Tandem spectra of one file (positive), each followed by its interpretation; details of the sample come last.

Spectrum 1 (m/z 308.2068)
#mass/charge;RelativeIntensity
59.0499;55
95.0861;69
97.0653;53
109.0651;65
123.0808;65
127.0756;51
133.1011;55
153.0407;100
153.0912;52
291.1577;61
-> Tentative composition C14H30NO6+. A better scan would help confirm this. It comes off at 2.9 min.
Annotated peaks: 153.0912 C9H13O2+; 153.0407 C4H9O6+; 133.1011 C10H13+; 127.0756 C7H11O2+; 123.0808 C8H11O+; 109.0651 C7H9O+; 97.0653 C6H9O+; 95.0861 C7H11+; 59.0499 C3H7O+

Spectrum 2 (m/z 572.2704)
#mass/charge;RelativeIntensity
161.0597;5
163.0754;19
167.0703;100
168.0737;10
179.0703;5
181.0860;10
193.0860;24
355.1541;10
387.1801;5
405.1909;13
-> Tentatively Ssioriside, COc1cc(CC(CO)C(COC2OCC(O)C(O)C2O)Cc2cc(OC)c(O)c(OC)c2)cc(OC)c1O or a related isomer (C27H38O12, [M+NH4]+). Class: Lignan glycosides. It comes off at 2.9 min.
Structure candidates for C27H38O12 [M+NH4]+, most likely first: Ssioriside, COc1cc(CC(CO)C(COC2OCC(O)C(O)C2O)Cc2cc(OC)c(O)c(OC)c2)cc(OC)c1O (69%); other (31%)
Annotated peaks: 405.1909 C22H29O7+; 193.0860 C11H13O3+; 181.0860 C10H13O3+; 179.0703 C10H11O3+; 167.0703 C9H11O3+; 163.0754 C10H11O2+; 161.0597 C10H9O2+

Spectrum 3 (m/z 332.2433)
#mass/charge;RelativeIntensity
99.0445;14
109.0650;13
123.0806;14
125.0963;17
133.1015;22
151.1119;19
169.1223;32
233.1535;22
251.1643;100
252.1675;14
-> Likely formula C17H30O5 ([M+NH4]+, ion C17H34NO5+). It comes off at 3.0 min.
Annotated peaks: 251.1643 C15H23O3+; 233.1535 C15H21O2+; 169.1223 C10H17O2+; 151.1119 C10H15O+; 133.1015 C10H13+; 125.0963 C8H13O+; 123.0806 C8H11O+; 109.0650 C7H9O+; 99.0445 C5H7O2+

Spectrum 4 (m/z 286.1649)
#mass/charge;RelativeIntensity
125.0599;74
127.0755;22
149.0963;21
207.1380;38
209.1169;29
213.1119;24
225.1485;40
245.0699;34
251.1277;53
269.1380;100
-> Likely formula C14H20O5 ([M+NH4]+, ion C14H24NO5+). It comes off at 3.0 min.
Annotated peaks: 251.1277 C14H19O4+; 225.1485 C13H21O3+; 213.1119 C11H17O4+; 209.1169 C12H17O3+; 207.1380 C13H19O2+; 149.0963 C10H13O+; 127.0755 C7H11O2+; 125.0599 C7H9O2+

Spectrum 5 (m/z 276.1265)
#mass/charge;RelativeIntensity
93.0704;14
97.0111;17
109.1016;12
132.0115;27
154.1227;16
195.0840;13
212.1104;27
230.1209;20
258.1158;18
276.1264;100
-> Tentatively 2-(7-carboxyheptyl)-1,3-thiazolidine-4-carboxylic acid, O=C(O)CCCCCCCC1NC(C(=O)O)CS1 (C12H21NO4S, [M+H]+). Class: Carboxylic acids and derivatives. It comes off at 2.7 min.
Structure candidates for C12H21NO4S [M+H]+, most likely first: 2-(7-carboxyheptyl)-1,3-thiazolidine-4-carboxylic acid, O=C(O)CCCCCCCC1NC(C(=O)O)CS1 (68%); other (32%)
Annotated peaks: 276.1264 C12H22NO4S+ precursor; 258.1158 C12H20NO3S+; 230.1209 C11H20NO2S+; 212.1104 C11H18NOS+; 195.0840 C11H15OS+; 154.1227 C9H16NO+; 132.0115 C4H6NO2S+; 109.1016 C8H13+; 97.0111 C5H5S+; 93.0704 C7H9+

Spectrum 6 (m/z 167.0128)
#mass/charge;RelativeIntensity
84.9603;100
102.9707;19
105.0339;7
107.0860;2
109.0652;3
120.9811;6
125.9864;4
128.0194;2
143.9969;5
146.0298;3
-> Reads as inorganic or metal-containing ion. It comes off at 3.0 min.

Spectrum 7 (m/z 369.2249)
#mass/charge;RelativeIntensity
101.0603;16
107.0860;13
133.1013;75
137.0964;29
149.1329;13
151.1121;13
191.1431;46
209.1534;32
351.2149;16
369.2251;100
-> Likely formula C18H34O6 ([M+Na]+, ion C18H34NaO6+). A better scan would help confirm this. It comes off at 2.9 min.
Annotated peaks: 369.2251 C18H34NaO6+ precursor; 351.2149 C18H32NaO5+; 209.1534 C13H21O2+; 191.1431 C13H19O+; 151.1121 C10H15O+; 149.1329 C11H17+; 137.0964 C9H13O+; 133.1013 C10H13+; 107.0860 C8H11+; 101.0603 C5H9O2+

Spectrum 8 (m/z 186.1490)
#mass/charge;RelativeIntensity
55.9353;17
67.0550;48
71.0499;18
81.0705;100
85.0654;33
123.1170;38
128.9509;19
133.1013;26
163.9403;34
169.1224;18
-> Likely formula C10H16O2 ([M+NH4]+, ion C10H20NO2+). It comes off at 3.0 min.
Annotated peaks: 169.1224 C10H17O2+; 133.1013 C10H13+; 123.1170 C9H15+; 85.0654 C5H9O+; 81.0705 C6H9+; 71.0499 C4H7O+; 67.0550 C5H7+

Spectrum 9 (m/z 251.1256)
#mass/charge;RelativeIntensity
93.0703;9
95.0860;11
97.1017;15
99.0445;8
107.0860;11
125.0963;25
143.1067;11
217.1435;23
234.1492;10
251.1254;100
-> Likely formula C12H20O4 ([M+Na]+, ion C12H20NaO4+). It comes off at 2.7 min.
Annotated peaks: 251.1254 C12H20NaO4+ precursor; 143.1067 C8H15O2+; 125.0963 C8H13O+; 107.0860 C8H11+; 99.0445 C5H7O2+; 97.1017 C7H13+; 95.0860 C7H11+; 93.0703 C7H9+

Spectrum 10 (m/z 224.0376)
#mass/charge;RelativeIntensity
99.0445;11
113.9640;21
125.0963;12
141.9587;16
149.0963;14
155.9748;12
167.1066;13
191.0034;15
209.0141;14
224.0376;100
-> Likely formula C10H9NO3S ([M+H]+, ion C10H10NO3S+). It comes off at 2.7 min.

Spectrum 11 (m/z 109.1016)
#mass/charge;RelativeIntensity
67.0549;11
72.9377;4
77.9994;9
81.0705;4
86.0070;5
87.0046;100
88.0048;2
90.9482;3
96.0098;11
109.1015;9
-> The ion is C8H13+. A better scan would help confirm this. Some main peaks are unassigned, so the spectrum may be mixed. It comes off at 2.8 min.

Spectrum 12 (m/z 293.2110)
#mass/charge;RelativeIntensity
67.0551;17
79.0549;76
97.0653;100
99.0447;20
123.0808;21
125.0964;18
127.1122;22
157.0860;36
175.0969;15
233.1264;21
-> Tentative composition C18H29O3+. It comes off at 2.6 min.
Annotated peaks: 157.0860 C8H13O3+; 127.1122 C8H15O+; 125.0964 C8H13O+; 123.0808 C8H11O+; 99.0447 C5H7O2+; 97.0653 C6H9O+; 79.0549 C6H7+; 67.0551 C5H7+

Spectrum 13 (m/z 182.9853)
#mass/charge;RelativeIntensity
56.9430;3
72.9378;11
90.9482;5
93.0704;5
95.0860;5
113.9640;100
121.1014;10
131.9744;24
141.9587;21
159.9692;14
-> Reads as inorganic or metal-containing ion. It comes off at 2.9 min.

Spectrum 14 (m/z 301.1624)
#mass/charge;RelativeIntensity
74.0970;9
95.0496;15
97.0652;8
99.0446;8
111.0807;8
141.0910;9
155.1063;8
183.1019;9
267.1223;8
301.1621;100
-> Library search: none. No formula scored well. Low-mass fragments fit 111.0807 C7H11O+, 99.0446 C5H7O2+, 97.0652 C6H9O+, 95.0496 C6H7O+, 74.0970 C4H12N+. It comes off at 2.7 min.

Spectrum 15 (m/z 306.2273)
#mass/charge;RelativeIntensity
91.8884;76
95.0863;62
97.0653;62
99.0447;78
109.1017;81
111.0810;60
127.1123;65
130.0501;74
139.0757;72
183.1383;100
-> Tentative composition C15H32NO5+. A better scan would help confirm this. It comes off at 3.0 min.
Annotated peaks: 139.0757 C8H11O2+; 130.0501 C5H8NO3+; 127.1123 C8H15O+; 111.0810 C7H11O+; 109.1017 C8H13+; 99.0447 C5H7O2+; 97.0653 C6H9O+; 95.0863 C7H11+

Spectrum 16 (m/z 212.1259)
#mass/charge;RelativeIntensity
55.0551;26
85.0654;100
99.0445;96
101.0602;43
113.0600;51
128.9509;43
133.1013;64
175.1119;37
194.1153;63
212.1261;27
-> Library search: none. No formula scored well. Neutral losses: H2O to 194.1153. Low-mass fragments fit 101.0602 C5H9O2+, 85.0654 C5H9O+. It comes off at 2.6 min.

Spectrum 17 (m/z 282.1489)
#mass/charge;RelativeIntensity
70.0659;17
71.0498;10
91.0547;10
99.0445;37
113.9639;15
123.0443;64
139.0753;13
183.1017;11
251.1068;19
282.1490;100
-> Likely formula C18H19NO2 ([M+H]+, ion C18H20NO2+). It comes off at 3.0 min.
Structure candidates for C18H19NO2 [M+H]+, most likely first: 2-Hydroxy-N-desmethyldoxepin, CNCCC=C1c2ccccc2COc2ccc(O)cc21 (12%); CNCCC=C1c2ccccc2COc2cc(O)ccc21 (3%); CN1Cc2ccccc2C2c3ccc(O)c(O)c3CCC21 (3%); other (82%)
Annotated peaks: 282.1490 C18H20NO2+ precursor; 251.1068 C17H15O2+; 139.0753 C8H11O2+; 123.0443 C7H7O2+; 99.0445 C5H7O2+; 91.0547 C7H7+; 71.0498 C4H7O+; 70.0659 C4H8N+

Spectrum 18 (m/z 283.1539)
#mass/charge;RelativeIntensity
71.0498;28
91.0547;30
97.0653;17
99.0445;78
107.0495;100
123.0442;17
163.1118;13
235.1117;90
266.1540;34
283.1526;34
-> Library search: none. No formula scored well. Low-mass fragments fit 163.1118 C11H15O+, 123.0442 C7H7O2+, 107.0495 C7H7O+, 99.0445 C5H7O2+, 97.0653 C6H9O+, 91.0547 C7H7+. Commonly read as 91.0547 (benzyl or tropylium), though other structures fit. It comes off at 3.0 min.

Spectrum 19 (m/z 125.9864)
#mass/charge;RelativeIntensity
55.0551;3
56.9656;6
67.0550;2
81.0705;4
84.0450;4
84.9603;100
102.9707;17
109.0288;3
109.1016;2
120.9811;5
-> Likely calcium adduct ion: CaC3H4NO2+. It comes off at 2.9 min.

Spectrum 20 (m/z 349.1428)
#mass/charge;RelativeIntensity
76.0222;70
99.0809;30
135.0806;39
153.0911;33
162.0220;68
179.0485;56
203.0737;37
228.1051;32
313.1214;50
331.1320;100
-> Likely formula C14H24N2O6S ([M+H]+, ion C14H25N2O6S+). Class: Carboxylic acids and derivatives. It comes off at 2.8 min.
Structure candidates for C14H24N2O6S [M+H]+, most likely first: CCCCCC(=O)C(CC(=O)O)SCC(N)C(=O)NCC(=O)O (in silico) (10%); other (90%)
Annotated peaks: 228.1051 C11H18NO2S+; 203.0737 C9H15O3S+; 179.0485 C5H11N2O3S+; 162.0220 C5H8NO3S+; 153.0911 C9H13O2+; 135.0806 C9H11O+; 99.0809 C6H11O+; 76.0222 C2H6NS+

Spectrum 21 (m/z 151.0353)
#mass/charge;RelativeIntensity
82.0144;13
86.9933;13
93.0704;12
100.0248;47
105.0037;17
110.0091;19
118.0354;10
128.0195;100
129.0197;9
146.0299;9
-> Likely magnesium adduct ion: MgC5H7N2O2+. It comes off at 2.6 min.

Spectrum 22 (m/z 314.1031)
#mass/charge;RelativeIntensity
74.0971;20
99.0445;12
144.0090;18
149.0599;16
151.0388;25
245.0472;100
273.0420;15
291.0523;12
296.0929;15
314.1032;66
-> Likely formula C12H21NO5S ([M+Na]+, ion C12H21NNaO5S+). It comes off at 2.8 min.

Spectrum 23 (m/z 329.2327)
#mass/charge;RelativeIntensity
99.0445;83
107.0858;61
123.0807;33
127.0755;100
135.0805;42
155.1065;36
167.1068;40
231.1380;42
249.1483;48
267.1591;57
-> Likely formula C18H32O5 ([M+H]+, ion C18H33O5+). It comes off at 2.8 min.
Annotated peaks: 267.1591 C15H23O4+; 249.1483 C15H21O3+; 231.1380 C15H19O2+; 167.1068 C10H15O2+; 155.1065 C9H15O2+; 135.0805 C9H11O+; 127.0755 C7H11O2+; 123.0807 C8H11O+; 107.0858 C8H11+; 99.0445 C5H7O2+

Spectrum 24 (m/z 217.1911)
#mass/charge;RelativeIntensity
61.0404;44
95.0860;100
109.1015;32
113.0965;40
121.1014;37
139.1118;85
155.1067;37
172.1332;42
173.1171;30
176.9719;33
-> Tentative composition C11H25N2O2+. Another ion of the same compound would help confirm this. It comes off at 2.8 min.
Annotated peaks: 172.1332 C9H18NO2+; 139.1118 C9H15O+; 121.1014 C9H13+; 113.0965 C7H13O+; 109.1015 C8H13+; 95.0860 C7H11+

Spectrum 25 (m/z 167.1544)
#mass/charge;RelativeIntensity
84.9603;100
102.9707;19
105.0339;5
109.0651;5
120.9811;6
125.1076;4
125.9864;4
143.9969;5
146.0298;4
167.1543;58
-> Tentative composition C10H19N2+. This spectrum alone may not be enough to confirm it. Some main peaks are unassigned, so the spectrum may be mixed. It comes off at 3.0 min.

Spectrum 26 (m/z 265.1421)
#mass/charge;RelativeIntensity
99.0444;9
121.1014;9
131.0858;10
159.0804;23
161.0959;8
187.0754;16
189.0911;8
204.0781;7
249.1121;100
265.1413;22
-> Tentative composition C13H22NaO4+. Another ion of the same compound would help confirm this. It comes off at 2.8 min.

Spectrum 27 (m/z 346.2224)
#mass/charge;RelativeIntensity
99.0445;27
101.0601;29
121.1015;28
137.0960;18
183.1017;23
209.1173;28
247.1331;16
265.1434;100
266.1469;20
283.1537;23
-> Likely formula C17H28O6 ([M+NH4]+, ion C17H32NO6+). It comes off at 2.8 min.
Annotated peaks: 265.1434 C15H21O4+; 247.1331 C15H19O3+; 183.1017 C10H15O3+; 137.0960 C9H13O+; 121.1015 C9H13+; 101.0601 C5H9O2+; 99.0445 C5H7O2+

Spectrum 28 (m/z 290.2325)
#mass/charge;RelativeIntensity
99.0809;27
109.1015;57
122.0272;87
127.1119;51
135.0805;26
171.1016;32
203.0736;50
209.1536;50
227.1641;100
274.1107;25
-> Likely formula C15H28O4 ([M+NH4]+, ion C15H32NO4+). It comes off at 2.8 min.
Annotated peaks: 227.1641 C13H23O3+; 209.1536 C13H21O2+; 135.0805 C9H11O+; 127.1119 C8H15O+; 109.1015 C8H13+; 99.0809 C6H11O+

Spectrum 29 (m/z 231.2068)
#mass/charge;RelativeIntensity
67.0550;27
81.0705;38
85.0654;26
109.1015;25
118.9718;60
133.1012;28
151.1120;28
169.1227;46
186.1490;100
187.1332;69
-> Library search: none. No formula scored well. Neutral losses: C2H7N to 186.1490. Low-mass fragments fit 109.1015 C8H13+, 85.0654 C5H9O+. It comes off at 3.0 min.

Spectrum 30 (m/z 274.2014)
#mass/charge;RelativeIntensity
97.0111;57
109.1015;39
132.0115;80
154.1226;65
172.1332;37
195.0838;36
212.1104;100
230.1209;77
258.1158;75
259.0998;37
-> Tentative composition C14H28NO4+. A better scan would help confirm this. Some main peaks are unassigned, so the spectrum may be mixed. It comes off at 2.7 min.

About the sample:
Organism or sample type: Homo sapiens
Instrument: Q Exactive
Study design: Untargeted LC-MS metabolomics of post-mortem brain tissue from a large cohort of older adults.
Material: brain tissue
Study: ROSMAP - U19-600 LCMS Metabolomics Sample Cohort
